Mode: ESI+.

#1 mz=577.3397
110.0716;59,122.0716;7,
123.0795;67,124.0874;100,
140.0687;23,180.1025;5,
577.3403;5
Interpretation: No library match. No confident formula. Fragments with one fitting formula: 124.0874 C6H10N3+, 122.0716 C6H8N3+, 110.0716 C5H8N3+. Possible markers: 110.0716 (histidine immonium).

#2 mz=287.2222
55.0548;6 = C4H7+,67.0547;26 = C5H7+,
69.0704;17 = C5H9+,79.0546;9 = C6H7+,
81.0702;57 = C6H9+,83.0858;17 = C6H11+,
90.9768;24,93.0701;22 = C7H9+,
95.0857;84 = C7H11+,97.1016;17 = C7H13+,
107.0859;20 = C8H11+,109.1015;51 = C8H13+,
119.0859;13 = C9H11+,121.1016;30 = C9H13+,
123.1174;20 = C9H15+,133.1016;23 = C10H13+,
135.1173;17 = C10H15+,139.1125;9 = C9H15O+,
145.1019;9 = C11H13+,147.1174;11 = C11H15+,
149.1327;12 = C11H17+,151.1124;6 = C10H15O+,
159.1170;11,173.1330;11 = C13H17+,
203.0711;9,213.1029;9,
215.1801;22 = C16H23+,228.1261;43,
233.1906;26 = C16H25O+,251.2010;100 = C16H27O2+,
252.2042;18,255.1502;5,
257.1652;92,258.1731;44,
264.8740;5,269.2117;28 = C16H29O3+
Interpretation: C16H31O4+; most likely C16H30O4 as [M+H]+. No structure assigned.

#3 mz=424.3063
81.0702;8 = C6H9+,95.0857;10 = C7H11+,
107.0858;5 = C8H11+,114.0917;6,
121.1016;6 = C9H13+,131.1184;5,
145.1016;9 = C11H13+,147.1173;5 = C11H15+,
157.1015;5 = C12H13+,159.1171;5 = C12H15+,
199.1488;6 = C15H19+,209.1330;7 = C16H17+,
225.1641;6 = C17H21+,227.1434;9 = C16H19O+,
235.1485;14,240.2326;11 = C15H30NO+,
243.1383;8,245.1540;17,
253.1591;15,271.1696;27,
272.1730;5,285.1853;5,
297.1854;7,307.2426;7 = C23H31+,
317.2268;17,335.2375;43 = C24H31O+,
336.2409;13,353.2480;100 = C24H33O2+,
354.2515;30,355.2639;6,
365.2668;5,371.2587;43 = C24H35O3+,
372.2621;13,389.2693;28 = C24H37O4+,
390.2709;9,408.2751;14 = C23H38NO5+
Interpretation: [M+NH4]+ of C24H38O5; best candidate, uncertain: 7-Ketodeoxycholic acid, CC(CCC(=O)O)C1CCC2C3C(=O)CC4CC(O)CCC4(C)C3CC(O)C12C.
Possible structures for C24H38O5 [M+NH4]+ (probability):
7-Ketodeoxycholic acid, CC(CCC(=O)O)C1CCC2C3C(=O)CC4CC(O)CCC4(C)C3CC(O)C12C, p=66%
something else, p=34%

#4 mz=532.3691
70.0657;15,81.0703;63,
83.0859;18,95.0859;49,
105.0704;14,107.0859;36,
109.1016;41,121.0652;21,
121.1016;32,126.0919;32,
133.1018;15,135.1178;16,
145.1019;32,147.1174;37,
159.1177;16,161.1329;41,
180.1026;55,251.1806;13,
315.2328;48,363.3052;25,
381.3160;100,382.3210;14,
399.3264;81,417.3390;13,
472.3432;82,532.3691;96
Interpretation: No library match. No confident formula. Fragments with one fitting formula: 161.1329 C12H17+, 159.1177 C12H15+, 147.1174 C11H15+, 145.1019 C11H13+, 133.1018 C10H13+, 126.0919 C7H12NO+, 121.1016 C9H13+, 121.0652 C8H9O+, 109.1016 C8H13+, 107.0859 C8H11+, 105.0704 C8H9+, 95.0859 C7H11+, 83.0859 C6H11+, 81.0703 C6H9+, 70.0657 C4H8N+.

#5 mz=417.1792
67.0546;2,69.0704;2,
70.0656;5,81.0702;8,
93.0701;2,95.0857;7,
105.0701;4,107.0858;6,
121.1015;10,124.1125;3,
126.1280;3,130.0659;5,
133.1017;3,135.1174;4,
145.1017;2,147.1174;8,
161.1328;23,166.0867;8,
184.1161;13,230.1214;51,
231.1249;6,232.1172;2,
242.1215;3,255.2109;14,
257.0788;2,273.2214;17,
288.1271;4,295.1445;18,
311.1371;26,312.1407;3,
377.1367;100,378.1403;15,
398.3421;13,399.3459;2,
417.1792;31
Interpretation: Ion formula C23H26N2NaO4+; adduct and structure open. Another ion of the same compound would help confirm this.

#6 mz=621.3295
180.1024;37 = C10H14NO2+,211.1235;3,
231.1131;4 = C13H15N2O2+,245.1288;6 = C14H17N2O2+,
273.1602;2,283.1448;2,
287.1395;10 = C16H19N2O3+,299.1395;82 = C17H19N2O3+,
300.1430;14,301.1553;64 = C17H21N2O3+,
302.1587;8,303.1711;3,
319.1659;9 = C17H23N2O4+,333.1841;31 = C21H23N3O+•,
334.1880;5,346.1920;58 = C22H24N3O+,
347.1956;13,348.2077;68 = C22H26N3O+,
349.2110;14,392.1975;21 = C23H26N3O3+,
393.2004;4,405.2052;9,
406.2129;35 = C24H28N3O3+,407.2164;6,
421.2367;22 = C25H31N3O3+•,422.2402;4,
447.2158;6,464.2187;100 = C26H30N3O5+,
465.2248;72,466.2306;21,
589.3032;22 = C33H41N4O6+,590.3062;8
Interpretation: C34H45N4O7+; most likely C34H44N4O7 as [M+H]+. No structure assigned.

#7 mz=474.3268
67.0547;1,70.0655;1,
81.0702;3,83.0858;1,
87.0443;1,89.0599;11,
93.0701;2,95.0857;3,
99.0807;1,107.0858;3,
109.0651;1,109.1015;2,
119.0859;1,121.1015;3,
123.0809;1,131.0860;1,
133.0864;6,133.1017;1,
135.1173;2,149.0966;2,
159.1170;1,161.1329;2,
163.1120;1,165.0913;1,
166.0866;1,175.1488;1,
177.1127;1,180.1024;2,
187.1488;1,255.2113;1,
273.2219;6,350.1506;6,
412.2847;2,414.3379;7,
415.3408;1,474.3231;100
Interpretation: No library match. No confident formula. Fragments with one fitting formula: 163.1120 C11H15O+, 161.1329 C12H17+, 159.1170 C12H15+, 149.0966 C10H13O+, 135.1173 C10H15+, 133.1017 C10H13+, 133.0864 C6H13O3+, 131.0860 C10H11+, 123.0809 C8H11O+, 121.1015 C9H13+, 119.0859 C9H11+, 109.1015 C8H13+, 109.0651 C7H9O+, 107.0858 C8H11+, 99.0807 C6H11O+, 95.0857 C7H11+, 93.0701 C7H9+, 89.0599 C4H9O2+, 87.0443 C4H7O2+, 83.0858 C6H11+, 81.0702 C6H9+, 70.0655 C4H8N+, 67.0547 C5H7+. Possible markers: 133.0864 (polyethylene glycol unit), 89.0599 (polyethylene glycol unit).

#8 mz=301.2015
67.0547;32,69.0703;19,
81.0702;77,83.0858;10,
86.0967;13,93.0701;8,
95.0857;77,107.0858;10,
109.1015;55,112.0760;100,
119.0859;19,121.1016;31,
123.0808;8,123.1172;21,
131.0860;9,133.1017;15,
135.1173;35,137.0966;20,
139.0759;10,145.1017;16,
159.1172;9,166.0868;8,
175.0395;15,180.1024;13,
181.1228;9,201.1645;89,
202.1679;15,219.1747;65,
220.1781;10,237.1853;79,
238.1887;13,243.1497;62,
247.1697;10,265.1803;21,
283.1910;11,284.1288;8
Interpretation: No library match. No confident formula. Mass differences fit H2O to 283.1910, 2 H2O to 265.1803, 3 H2O to 247.1697, CH2O2 + H2O to 237.1853. Fragments with one fitting formula: 139.0759 C8H11O2+, 137.0966 C9H13O+, 135.1173 C10H15+, 123.1172 C9H15+, 123.0808 C8H11O+, 121.1016 C9H13+, 112.0760 C6H10NO+, 109.1015 C8H13+, 107.0858 C8H11+, 95.0857 C7H11+, 93.0701 C7H9+, 86.0967 C5H12N+, 83.0858 C6H11+, 81.0702 C6H9+, 69.0703 C5H9+, 67.0547 C5H7+.

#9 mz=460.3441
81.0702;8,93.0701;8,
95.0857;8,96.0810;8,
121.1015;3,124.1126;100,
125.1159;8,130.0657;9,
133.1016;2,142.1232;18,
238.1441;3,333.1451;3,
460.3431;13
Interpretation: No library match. Ranked ion formulas (unconfirmed): C28H46NO4+ (score 0.45, explains 90%). Fragments with one fitting formula: 142.1232 C8H16NO+, 130.0657 C9H8N+, 124.1126 C8H14N+, 96.0810 C6H10N+, 95.0857 C7H11+, 93.0701 C7H9+, 81.0702 C6H9+.

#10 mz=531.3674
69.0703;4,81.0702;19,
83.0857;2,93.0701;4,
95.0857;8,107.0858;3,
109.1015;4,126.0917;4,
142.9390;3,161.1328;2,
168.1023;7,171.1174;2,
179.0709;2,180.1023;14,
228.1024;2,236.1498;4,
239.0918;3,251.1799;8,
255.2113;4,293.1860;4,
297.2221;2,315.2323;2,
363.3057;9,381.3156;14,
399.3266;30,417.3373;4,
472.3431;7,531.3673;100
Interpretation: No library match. No confident formula. Mass differences fit C5H8O4 to 399.3266. Fragments with one fitting formula: 171.1174 C13H15+, 161.1328 C12H17+, 126.0917 C7H12NO+, 109.1015 C8H13+, 107.0858 C8H11+, 95.0857 C7H11+, 93.0701 C7H9+, 83.0857 C6H11+, 81.0702 C6H9+, 69.0703 C5H9+.

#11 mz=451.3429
67.0547;13 = C5H7+,69.0703;15 = C5H9+,
81.0702;55 = C6H9+,85.0651;14 = C5H9O+,
93.0701;24 = C7H9+,95.0857;46 = C7H11+,
105.0701;13 = C8H9+,107.0858;29 = C8H11+,
109.1015;55 = C8H13+,119.0860;23 = C9H11+,
121.1015;22 = C9H13+,131.0860;12 = C10H11+,
133.1017;26 = C10H13+,135.1173;12 = C10H15+,
145.1017;24 = C11H13+,147.1173;19 = C11H15+,
157.1015;14 = C12H13+,159.1171;20 = C12H15+,
171.1172;15 = C13H15+,185.1331;13 = C14H17+,
197.1333;20 = C15H17+,213.1644;36 = C16H21+,
263.1798;19,273.1854;20,
305.2267;29,323.2374;63,
324.2411;15,327.1347;42,
341.2480;100,342.2514;26,
359.2587;32,377.2690;12 = C23H37O4+,
379.3004;12 = C27H39O+,381.2794;18 = C26H37O2+,
397.3108;21 = C27H41O2+,415.3220;20 = C27H43O3+
Interpretation: Tentative composition C27H47O5+. Another ion of the same compound would help confirm this.

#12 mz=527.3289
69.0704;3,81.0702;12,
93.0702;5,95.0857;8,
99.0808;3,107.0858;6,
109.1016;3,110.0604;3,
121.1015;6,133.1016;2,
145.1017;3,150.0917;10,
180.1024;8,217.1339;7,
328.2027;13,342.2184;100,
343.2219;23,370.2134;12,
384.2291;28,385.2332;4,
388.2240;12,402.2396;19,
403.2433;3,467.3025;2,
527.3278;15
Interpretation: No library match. No confident formula. Fragments with one fitting formula: 150.0917 C9H12NO+, 121.1015 C9H13+, 107.0858 C8H11+, 95.0857 C7H11+, 93.0702 C7H9+, 81.0702 C6H9+.

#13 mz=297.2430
55.0548;9 = C4H7+,57.0705;13 = C4H9+,
67.0547;63 = C5H7+,69.0703;28 = C5H9+,
71.0860;14 = C5H11+,79.0546;13 = C6H7+,
81.0702;100 = C6H9+,83.0858;15 = C6H11+,
85.1014;41 = C6H13+,91.0544;9 = C7H7+,
93.0701;29 = C7H9+,95.0857;93 = C7H11+,
97.1014;14 = C7H13+,99.0807;10 = C6H11O+,
105.0702;10 = C8H9+,107.0858;27 = C8H11+,
109.1015;51 = C8H13+,113.0964;42 = C7H13O+,
119.0860;11 = C9H11+,121.1016;35 = C9H13+,
123.1172;31 = C9H15+,131.0861;7 = C10H11+,
133.1017;30 = C10H13+,135.1174;18 = C10H15+,
137.1330;13 = C10H17+,139.1124;7 = C9H15O+,
147.1173;18 = C11H15+,149.0965;7 = C10H13O+,
149.1329;25 = C11H17+,159.1172;7 = C12H15+,
161.1328;10 = C12H17+,173.1331;8,
243.2114;10 = C18H27+,261.2217;25 = C18H29O+,
279.2323;85 = C18H31O2+,280.2357;18
Interpretation: Tentatively the lipid FA 18:1;O2 (C18H34O4, [M+H-H2O]+).

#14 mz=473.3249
64.9779;9,67.0547;2 = C5H7+,
69.0703;2 = C5H9+,81.0702;6 = C6H9+,
83.0858;1 = C6H11+,93.0701;3 = C7H9+,
95.0857;6 = C7H11+,105.0702;1 = C8H9+,
107.0858;5 = C8H11+,109.1015;5 = C8H13+,
119.0859;3 = C9H11+,121.1015;4 = C9H13+,
131.0860;2 = C10H11+,133.1017;3 = C10H13+,
135.1173;3 = C10H15+,145.1016;3 = C11H13+,
147.1173;3 = C11H15+,149.0965;4 = C10H13O+,
159.1172;2 = C12H15+,161.1328;3 = C12H17+,
165.0914;3 = C10H13O2+,173.1330;1 = C13H17+,
175.1487;1 = C13H19+,180.1024;14,
181.1058;1,187.1488;1 = C14H19+,
200.9530;7,255.2111;1 = C19H27+,
273.2216;3 = C19H29O+,279.1833;1,
301.1553;3,327.1345;3,
350.1506;3,412.2851;1,
414.3375;4,473.3246;100 = C27H46NaO5+ (precursor)
Interpretation: C27H46NaO5+; most likely C27H46O5 as [M+Na]+. No structure assigned. Another ion of the same compound would help confirm this.

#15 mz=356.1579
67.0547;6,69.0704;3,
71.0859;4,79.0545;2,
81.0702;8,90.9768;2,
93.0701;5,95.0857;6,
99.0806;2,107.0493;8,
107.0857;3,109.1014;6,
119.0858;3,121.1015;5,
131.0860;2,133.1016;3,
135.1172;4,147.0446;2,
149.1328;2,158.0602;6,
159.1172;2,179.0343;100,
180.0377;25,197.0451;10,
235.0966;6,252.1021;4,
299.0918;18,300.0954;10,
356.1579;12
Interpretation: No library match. No confident formula. Mass differences fit C4H8 to 300.0954. Fragments with one fitting formula: 158.0602 C10H8NO+, 121.1015 C9H13+, 109.1014 C8H13+, 107.0493 C7H7O+, 95.0857 C7H11+, 93.0701 C7H9+, 81.0702 C6H9+, 67.0547 C5H7+.

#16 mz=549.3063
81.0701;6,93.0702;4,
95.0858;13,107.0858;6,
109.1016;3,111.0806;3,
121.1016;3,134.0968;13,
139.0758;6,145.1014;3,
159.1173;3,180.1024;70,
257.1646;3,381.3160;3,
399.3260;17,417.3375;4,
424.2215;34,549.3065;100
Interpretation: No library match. No confident formula. Fragments with one fitting formula: 139.0758 C8H11O2+, 134.0968 C9H12N+, 107.0858 C8H11+, 95.0858 C7H11+, 93.0702 C7H9+, 81.0701 C6H9+.
